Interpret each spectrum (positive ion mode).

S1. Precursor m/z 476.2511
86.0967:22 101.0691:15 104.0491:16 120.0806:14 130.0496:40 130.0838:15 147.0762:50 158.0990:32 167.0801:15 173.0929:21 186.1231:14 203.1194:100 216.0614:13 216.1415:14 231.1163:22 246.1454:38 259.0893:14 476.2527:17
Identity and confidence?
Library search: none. No formula scored well. Fragments with one fitting formula: 147.0762 C5H11N2O3+, 130.0496 C5H8NO3+, 120.0806 C8H10N+, 104.0491 C7H6N+, 86.0967 C5H12N+. Commonly read as 86.0967 (leucine or isoleucine immonium), though other structures fit. It comes off at 1.7 min.

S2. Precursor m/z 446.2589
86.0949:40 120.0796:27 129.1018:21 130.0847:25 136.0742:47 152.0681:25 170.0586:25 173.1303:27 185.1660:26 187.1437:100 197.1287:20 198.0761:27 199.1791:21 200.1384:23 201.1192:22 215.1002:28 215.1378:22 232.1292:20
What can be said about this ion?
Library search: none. No formula scored well. Fragments with one fitting formula: 129.1018 C6H13N2O+, 120.0796 C8H10N+. Commonly read as 120.0796 (phenylalanine immonium), though other structures fit. It comes off at 1.8 min.

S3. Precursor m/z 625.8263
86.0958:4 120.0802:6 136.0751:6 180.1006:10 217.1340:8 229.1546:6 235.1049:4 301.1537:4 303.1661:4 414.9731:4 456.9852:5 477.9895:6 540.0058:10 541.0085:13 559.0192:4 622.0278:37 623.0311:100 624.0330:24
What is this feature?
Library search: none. No formula scored well. Fragments with one fitting formula: 136.0751 C8H10NO+, 120.0802 C8H10N+. It comes off at 2.0 min.

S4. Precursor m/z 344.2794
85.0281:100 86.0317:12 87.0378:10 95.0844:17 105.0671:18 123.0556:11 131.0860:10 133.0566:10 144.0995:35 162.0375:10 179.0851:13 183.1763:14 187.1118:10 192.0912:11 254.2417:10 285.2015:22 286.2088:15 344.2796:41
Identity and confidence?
Composition C19H38NO4+; not identified further. It comes off at 2.9 min.

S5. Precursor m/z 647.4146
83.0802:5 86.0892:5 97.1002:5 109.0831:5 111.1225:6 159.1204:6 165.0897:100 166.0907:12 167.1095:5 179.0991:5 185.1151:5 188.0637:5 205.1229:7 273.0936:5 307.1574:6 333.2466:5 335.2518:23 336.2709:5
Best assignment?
Tentative composition C37H59O9+. This scan alone may not settle the call. (p = 0.78). It comes off at 5.2 min.
Assigned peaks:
- 97.1002 C7H13+
- 165.0897 C10H13O2+

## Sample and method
Organism or sample type: Mus musculus
Acquired on: impact
Genotype: ApoE knockout
Material: feces
Title: ApoE-Knockout Mice Hypoxia Antibiotics
Repository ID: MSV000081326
